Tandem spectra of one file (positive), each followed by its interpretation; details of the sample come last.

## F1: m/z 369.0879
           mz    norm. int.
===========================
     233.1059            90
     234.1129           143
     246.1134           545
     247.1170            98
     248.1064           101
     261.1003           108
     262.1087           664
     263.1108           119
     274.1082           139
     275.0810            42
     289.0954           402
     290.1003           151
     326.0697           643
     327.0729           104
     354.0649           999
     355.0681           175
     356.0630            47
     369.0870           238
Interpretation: Likely iron adduct ion: FeC18H21N2O3+. It comes off at 6.1 min.

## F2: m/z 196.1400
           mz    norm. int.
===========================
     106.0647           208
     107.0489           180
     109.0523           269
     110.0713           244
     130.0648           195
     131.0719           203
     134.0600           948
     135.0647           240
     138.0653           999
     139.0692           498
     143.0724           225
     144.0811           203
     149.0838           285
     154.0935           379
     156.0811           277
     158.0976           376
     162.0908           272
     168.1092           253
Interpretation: Neutral losses: C2H4 to 168.1092, C3H6 to 154.0935. It comes off at 6.2 min.

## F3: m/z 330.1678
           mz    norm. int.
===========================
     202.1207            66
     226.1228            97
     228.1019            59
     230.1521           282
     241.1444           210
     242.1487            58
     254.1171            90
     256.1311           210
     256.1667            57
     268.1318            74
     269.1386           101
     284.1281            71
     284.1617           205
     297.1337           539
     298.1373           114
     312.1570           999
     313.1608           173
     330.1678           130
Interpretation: Neutral losses: H2O to 312.1570, CH2O2 to 284.1617. Candidate ion formulas, none certain: C14H24N3O6+ (87% of fragment height); C17H25NNaO4+ (87% of fragment height). It comes off at 6.2 min.

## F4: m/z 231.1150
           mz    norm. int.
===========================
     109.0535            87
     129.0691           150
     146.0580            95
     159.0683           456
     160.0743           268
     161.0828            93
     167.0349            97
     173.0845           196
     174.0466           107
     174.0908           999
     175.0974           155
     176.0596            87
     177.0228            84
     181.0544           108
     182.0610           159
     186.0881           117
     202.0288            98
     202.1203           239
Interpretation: Tentative composition C13H15N2O2+. The call may need more than this one scan. It comes off at 6.2 min.
Candidates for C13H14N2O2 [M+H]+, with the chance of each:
CC1(C(=O)O)NCCc2c1[nH]c1ccccc21: 20%
CC1NCC(C(=O)O)c2c1[nH]c1ccccc21: 10%
2-{1H,2H,3H,4H,9H-pyrido[3,4-b]indol-1-yl}acetic acid, O=C(O)CC1NCCc2c1[nH]c1ccccc21: 7%
none of these: 63%
Peaks:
182.0610 C12H8NO+ loss of CH7NO
174.0908 C11H12NO+ loss of C2H3NO
129.0691 C10H9+

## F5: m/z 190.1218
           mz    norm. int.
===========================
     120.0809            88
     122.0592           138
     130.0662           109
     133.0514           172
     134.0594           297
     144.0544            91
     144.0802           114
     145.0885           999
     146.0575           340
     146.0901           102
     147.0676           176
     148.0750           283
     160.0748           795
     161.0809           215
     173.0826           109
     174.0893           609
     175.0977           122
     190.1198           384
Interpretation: Neutral losses: C3H6 to 148.0750, C2H6O to 144.0802, C4H8 to 134.0594, C5H8 to 122.0592. Small ions: 130.0662 C9H8N+. It comes off at 6.2 min.

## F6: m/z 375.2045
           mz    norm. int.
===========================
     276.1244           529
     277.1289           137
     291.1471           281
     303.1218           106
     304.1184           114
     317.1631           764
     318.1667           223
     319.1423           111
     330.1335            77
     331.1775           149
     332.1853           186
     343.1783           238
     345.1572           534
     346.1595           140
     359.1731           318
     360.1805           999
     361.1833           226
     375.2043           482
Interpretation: Neutral losses: CH4O to 343.1783, C4H8 to 319.1423. It comes off at 6.3 min.

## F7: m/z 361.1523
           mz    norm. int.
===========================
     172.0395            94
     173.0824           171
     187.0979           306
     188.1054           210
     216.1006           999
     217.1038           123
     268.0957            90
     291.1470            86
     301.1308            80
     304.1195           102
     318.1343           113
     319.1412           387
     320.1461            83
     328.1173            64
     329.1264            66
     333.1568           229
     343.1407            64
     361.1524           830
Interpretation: Neutral losses: CO to 333.1568, C2H2O to 319.1412. Candidate ion formulas, none certain: C17H21N4O5+ (95% of fragment height); C15H26N2O6P+ (93% of fragment height); C20H22N2NaO3+ (93% of fragment height). Top candidate: [M+H]+ of C17H20N4O5. Under C17H21N4O5+: fragment formulas: 343.1407 C17H19N4O4+, 333.1568 C16H21N4O4+, 329.1264 C16H17N4O4+, 319.1412 C15H19N4O4+, 304.1195 C16H18NO5+, 301.1308 C15H17N4O3+, 291.1470 C14H19N4O3+, 172.0395 C10H6NO2+. It comes off at 6.3 min.

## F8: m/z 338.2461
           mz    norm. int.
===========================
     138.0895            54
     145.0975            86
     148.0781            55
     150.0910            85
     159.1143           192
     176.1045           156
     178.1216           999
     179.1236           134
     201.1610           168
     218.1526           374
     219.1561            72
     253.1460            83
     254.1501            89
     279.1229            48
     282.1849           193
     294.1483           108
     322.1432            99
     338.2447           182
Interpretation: Neutral losses: C4H8 to 282.1849. Candidate ion formulas, none certain: C18H32N3O3+ (62% of fragment height). It comes off at 6.3 min.

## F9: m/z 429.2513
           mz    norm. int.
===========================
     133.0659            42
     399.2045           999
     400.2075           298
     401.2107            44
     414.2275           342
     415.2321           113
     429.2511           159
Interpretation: Candidate ion formulas, none certain: C22H37O8+ (86% of fragment height). It comes off at 6.3 min.

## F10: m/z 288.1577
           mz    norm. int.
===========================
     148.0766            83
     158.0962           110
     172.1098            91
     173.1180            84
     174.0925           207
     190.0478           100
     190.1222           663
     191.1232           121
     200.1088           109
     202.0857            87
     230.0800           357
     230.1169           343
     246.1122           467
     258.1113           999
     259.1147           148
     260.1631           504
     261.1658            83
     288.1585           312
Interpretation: Neutral losses: CO to 260.1631, C3H6 to 246.1122. Candidate ion formulas, none certain: C17H22NO3+ (79% of fragment height); C12H22N3O5+ (78% of fragment height). Top candidate: [M+H]+ of C17H21NO3. Under C17H22NO3+: assigned ions: 260.1631 C16H22NO2+, 258.1113 C15H16NO3+, 246.1122 C14H16NO3+, 230.1169 C14H16NO2+, 230.0800 C13H12NO3+, 202.0857 C12H12NO2+, 200.1088 C13H14NO+, 190.1222 C12H16NO+, 174.0925 C11H12NO+, 173.1180 C9H17O3+, 158.0962 C11H12N+, 148.0766 C9H10NO+. It comes off at 6.3 min.

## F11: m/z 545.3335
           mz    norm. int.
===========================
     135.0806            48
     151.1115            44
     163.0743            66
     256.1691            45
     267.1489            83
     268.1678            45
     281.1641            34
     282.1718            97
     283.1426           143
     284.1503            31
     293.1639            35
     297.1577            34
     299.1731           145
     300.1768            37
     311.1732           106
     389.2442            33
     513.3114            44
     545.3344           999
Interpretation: Neutral losses: CH4O to 513.3114. Candidate ion formulas, none certain: C29H45N4O6+ (96% of fragment height). It comes off at 6.4 min.

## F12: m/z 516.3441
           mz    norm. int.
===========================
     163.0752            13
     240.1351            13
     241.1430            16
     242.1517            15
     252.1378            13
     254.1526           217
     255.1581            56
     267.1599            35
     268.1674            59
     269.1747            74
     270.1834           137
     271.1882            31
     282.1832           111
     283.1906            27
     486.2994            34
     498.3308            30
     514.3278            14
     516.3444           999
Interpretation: Neutral losses: H2O to 498.3308. Candidate ion formulas, none certain: C29H46N3O5+ (100% of fragment height). It comes off at 6.4 min.

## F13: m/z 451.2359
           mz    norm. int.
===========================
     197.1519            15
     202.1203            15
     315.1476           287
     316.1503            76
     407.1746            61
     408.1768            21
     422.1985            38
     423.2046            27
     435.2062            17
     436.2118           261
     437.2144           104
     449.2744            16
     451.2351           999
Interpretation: Candidate ion formulas, none certain: C24H35O8+ (85% of fragment height). It comes off at 6.4 min.

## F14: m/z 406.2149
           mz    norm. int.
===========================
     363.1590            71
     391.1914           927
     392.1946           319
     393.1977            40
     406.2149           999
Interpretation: Candidate ion formulas, none certain: C24H28N3O3+ (94% of fragment height). It comes off at 6.4 min.

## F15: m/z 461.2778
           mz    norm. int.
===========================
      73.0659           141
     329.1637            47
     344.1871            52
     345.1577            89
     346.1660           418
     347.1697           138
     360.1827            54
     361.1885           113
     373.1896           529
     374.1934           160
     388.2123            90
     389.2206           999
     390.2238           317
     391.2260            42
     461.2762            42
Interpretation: Candidate ion formulas, none certain: C23H41O9+ (91% of fragment height). It comes off at 6.5 min.

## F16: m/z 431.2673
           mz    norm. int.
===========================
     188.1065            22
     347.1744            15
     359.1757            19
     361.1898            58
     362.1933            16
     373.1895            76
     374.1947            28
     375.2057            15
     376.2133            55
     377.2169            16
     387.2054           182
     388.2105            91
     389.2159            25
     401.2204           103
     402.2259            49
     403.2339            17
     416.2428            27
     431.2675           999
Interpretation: Candidate ion formulas, none certain: C22H39O8+ (96% of fragment height). It comes off at 6.5 min.

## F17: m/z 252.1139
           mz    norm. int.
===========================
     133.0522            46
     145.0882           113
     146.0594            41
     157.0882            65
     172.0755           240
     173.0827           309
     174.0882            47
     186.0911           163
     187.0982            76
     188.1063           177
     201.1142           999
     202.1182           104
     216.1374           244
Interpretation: Ion C14H19ClNO+, likely [M+H]+ of C14H18ClNO; structure open. It comes off at 6.5 min.

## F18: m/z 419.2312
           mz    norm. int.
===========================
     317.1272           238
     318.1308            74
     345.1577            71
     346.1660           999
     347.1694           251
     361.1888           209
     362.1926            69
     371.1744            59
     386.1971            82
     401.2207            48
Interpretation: Candidate ion formulas, none certain: C21H31N4O5+ (95% of fragment height). It comes off at 6.5 min.

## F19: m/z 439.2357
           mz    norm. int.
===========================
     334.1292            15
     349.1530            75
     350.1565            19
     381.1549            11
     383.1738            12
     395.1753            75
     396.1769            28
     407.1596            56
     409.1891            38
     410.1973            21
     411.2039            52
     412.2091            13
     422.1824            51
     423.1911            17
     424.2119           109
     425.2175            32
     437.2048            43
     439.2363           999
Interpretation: Tentatively CN1c2cc3c(cc2N=C(c2ccc(C(=O)O)cc2)c2ccccc21)C(C)(C)CCC3(C)C or a related isomer (C29H30N2O2, [M+H]+). It comes off at 6.5 min.

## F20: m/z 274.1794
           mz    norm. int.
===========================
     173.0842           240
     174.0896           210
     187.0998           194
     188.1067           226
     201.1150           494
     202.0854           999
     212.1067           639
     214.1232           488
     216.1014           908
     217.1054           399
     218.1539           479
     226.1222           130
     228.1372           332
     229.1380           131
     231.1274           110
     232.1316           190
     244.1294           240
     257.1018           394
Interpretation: Tentative composition C17H24NO2+. It comes off at 6.6 min.
Peaks:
228.1372 C15H18NO+ loss of C2H6O
226.1222 C15H16NO+ loss of C2H8O
218.1539 C14H20NO+ loss of C3H4O
216.1014 C13H14NO2+ loss of C4H10
214.1232 C14H16NO+ loss of C3H8O
212.1067 C14H14NO+ loss of C3H10O
202.0854 C12H12NO2+ loss of C5H12
188.1067 C12H14NO+ loss of C5H10O

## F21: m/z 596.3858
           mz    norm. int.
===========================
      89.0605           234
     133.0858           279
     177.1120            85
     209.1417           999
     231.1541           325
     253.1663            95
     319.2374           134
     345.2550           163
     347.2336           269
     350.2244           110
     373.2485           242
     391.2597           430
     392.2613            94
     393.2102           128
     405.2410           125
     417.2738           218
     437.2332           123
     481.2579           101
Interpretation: Tentative composition C32H54NO9+. The call may need more than this one scan. It comes off at 6.6 min.
Candidates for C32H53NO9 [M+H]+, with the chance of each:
CC(=O)NC1C(OC2CC3C4CCC(C(C)CCC(=O)O)C4(C)CCC3C3(C)CCC(O)CC23)OC(CO)C(O)C1O: 6%
CC(=O)NC1C(OC2CCC3(C)C(C2)CC(O)C2C3CCC3(C)C(C(C)CCC(=O)O)CCC23)OC(CO)C(O)C1O: 4%
CC(=O)NC1C(OC2CC3CC(O)CCC3(C)C3CCC4(C)C(C(C)CCC(=O)O)CCC4C23)OC(CO)C(O)C1O: 3%
CC(=O)NC1C(OC2CCC3(C)C(CCC4C3CC(O)C3(C)C(C(C)CCC(=O)O)CCC43)C2)OC(CO)C(O)C1O: 3%
none of these: 84%
Peaks:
393.2102 C18H33O9+
253.1663 C11H25O6+

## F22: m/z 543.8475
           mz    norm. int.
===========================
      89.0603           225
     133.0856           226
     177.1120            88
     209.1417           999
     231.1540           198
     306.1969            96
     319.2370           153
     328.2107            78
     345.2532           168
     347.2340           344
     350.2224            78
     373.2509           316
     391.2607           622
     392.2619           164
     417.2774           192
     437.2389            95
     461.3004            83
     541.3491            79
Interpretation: Small ions: 89.0603 C4H9O2+. Possible markers: 89.0603 (polyethylene glycol unit). It comes off at 6.6 min.

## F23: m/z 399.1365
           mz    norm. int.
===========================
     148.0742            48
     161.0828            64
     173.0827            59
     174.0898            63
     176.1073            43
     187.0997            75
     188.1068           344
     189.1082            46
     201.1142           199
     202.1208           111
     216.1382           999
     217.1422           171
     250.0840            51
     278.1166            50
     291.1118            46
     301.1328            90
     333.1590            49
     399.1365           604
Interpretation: Candidate ion formulas, none certain: C21H23N2O4S+ (97% of fragment height). It comes off at 6.7 min.

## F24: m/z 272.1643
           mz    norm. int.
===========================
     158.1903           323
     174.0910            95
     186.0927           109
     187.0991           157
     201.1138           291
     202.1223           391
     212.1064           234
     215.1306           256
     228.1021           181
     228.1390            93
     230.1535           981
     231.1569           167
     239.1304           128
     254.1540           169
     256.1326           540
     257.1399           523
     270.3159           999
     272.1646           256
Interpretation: Ion C17H22NO2+, likely [M+H]+ of C17H21NO2; structure open. It comes off at 6.7 min.
Peaks:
272.1646 C17H22NO2+ precursor
256.1326 C16H18NO2+ loss of CH4
254.1540 C17H20NO+ loss of H2O
230.1535 C15H20NO+ loss of C2H2O
228.1390 C15H18NO+ loss of C2H4O
228.1021 C14H14NO2+ loss of C3H8
212.1064 C14H14NO+ loss of C3H8O
202.1223 C13H16NO+ loss of C4H6O
186.0927 C12H12NO+ loss of C5H10O
174.0910 C11H12NO+ loss of C6H10O

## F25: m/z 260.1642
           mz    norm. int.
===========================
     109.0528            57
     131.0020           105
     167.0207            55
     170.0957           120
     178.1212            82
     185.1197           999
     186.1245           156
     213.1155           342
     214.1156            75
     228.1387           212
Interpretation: Tentative composition C16H22NO2+. It comes off at 6.7 min.
Peaks:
228.1387 C15H18NO+ loss of CH4O
170.0957 C12H12N+ loss of C4H10O2

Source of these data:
Source given for the study: food metagenome
Acquired on: maXis
Study design: Untargeted LC-MS/MS metabolomics of non-fermented liquid foods and beverages such as sauces, juices, milks and sodas, from the Global FoodOmics project. Samples are ethanol extracts of diverse food items, with blanks and a standard mix as controls.
Extract: ethanol
Method: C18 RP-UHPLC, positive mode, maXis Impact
Study: GFOP - Food - Plate8 normalLQ
